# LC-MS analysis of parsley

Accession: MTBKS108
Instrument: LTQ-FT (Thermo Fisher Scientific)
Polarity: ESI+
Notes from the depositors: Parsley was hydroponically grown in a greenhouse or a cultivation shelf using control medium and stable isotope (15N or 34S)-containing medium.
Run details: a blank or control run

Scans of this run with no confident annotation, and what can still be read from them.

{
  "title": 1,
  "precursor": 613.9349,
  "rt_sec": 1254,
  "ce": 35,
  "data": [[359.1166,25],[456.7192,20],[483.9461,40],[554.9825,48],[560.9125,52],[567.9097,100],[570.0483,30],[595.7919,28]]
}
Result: Likely inorganic or metal-containing ion.

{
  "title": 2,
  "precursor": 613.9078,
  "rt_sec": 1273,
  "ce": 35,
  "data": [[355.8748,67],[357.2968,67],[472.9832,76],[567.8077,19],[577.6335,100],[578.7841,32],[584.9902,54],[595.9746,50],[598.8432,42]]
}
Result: Likely inorganic or metal-containing ion. The spectrum may be mixed.

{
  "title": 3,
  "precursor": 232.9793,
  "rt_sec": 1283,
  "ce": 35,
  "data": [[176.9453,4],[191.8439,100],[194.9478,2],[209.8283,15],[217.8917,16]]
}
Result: Likely inorganic or metal-containing ion. A better scan would help confirm this.

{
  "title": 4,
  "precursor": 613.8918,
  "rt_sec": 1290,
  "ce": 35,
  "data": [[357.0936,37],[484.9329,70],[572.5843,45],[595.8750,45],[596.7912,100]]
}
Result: Likely inorganic or metal-containing ion. The spectrum may be mixed.

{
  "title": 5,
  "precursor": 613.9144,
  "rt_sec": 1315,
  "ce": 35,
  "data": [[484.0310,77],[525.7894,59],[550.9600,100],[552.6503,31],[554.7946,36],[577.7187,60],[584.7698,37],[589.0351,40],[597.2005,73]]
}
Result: Likely inorganic or metal-containing ion.

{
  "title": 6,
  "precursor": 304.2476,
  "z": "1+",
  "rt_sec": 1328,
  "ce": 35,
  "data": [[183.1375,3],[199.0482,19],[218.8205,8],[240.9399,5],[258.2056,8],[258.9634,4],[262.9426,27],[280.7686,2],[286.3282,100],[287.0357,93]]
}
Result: Tentative composition C16H34NO4+. Another ion of the same compound would help confirm this. Some main peaks are unassigned, so the spectrum may be mixed.

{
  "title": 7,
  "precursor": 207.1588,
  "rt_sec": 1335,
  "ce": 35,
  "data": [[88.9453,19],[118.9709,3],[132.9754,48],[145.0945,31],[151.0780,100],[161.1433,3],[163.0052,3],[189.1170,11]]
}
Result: Tentative composition C10H23O4+. A better scan would help confirm this. Some main peaks are unassigned, so the spectrum may be mixed. The spectrum may be mixed.

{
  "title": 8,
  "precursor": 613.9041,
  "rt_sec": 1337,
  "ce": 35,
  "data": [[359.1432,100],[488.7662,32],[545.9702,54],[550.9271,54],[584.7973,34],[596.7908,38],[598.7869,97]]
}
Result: Likely inorganic or metal-containing ion. The spectrum may be mixed.

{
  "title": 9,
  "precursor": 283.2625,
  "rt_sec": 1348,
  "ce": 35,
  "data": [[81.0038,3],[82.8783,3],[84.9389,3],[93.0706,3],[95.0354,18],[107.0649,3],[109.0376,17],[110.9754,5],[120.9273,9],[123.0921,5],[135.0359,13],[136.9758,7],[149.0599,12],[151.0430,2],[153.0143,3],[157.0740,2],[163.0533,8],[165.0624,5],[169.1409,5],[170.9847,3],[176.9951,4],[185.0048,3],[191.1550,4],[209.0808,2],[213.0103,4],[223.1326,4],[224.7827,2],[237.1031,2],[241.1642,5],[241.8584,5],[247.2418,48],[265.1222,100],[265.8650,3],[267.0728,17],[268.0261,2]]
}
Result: Mass differences fit 2 H2O to 247.2418.

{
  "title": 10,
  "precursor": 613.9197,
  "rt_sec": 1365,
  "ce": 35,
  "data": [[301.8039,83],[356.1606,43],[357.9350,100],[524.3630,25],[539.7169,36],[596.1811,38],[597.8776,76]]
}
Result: Likely inorganic or metal-containing ion. The spectrum may be mixed.

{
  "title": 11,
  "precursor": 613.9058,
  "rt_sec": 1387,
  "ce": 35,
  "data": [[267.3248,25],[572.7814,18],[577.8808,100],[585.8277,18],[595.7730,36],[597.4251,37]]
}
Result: Likely inorganic or metal-containing ion. The spectrum may be mixed.

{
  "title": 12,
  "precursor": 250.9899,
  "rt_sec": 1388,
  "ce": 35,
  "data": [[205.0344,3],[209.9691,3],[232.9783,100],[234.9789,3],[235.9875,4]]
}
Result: Likely inorganic or metal-containing ion.

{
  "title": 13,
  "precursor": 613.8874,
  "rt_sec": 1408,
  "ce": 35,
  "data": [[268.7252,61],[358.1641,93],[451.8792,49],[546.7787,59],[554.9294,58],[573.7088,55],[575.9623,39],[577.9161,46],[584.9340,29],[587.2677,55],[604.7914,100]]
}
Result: Likely inorganic or metal-containing ion.

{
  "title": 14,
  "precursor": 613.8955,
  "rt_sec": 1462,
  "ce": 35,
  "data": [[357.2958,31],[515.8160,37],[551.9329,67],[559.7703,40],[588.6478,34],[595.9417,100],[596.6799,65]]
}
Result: Likely inorganic or metal-containing ion. The spectrum may be mixed.

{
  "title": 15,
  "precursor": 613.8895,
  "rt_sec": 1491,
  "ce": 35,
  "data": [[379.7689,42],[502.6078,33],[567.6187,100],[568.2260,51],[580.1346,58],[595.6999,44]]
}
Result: Likely inorganic or metal-containing ion.

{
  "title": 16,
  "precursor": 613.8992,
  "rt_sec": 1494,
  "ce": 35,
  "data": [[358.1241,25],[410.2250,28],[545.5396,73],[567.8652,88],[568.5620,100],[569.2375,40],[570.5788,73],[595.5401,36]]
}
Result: Likely inorganic or metal-containing ion.
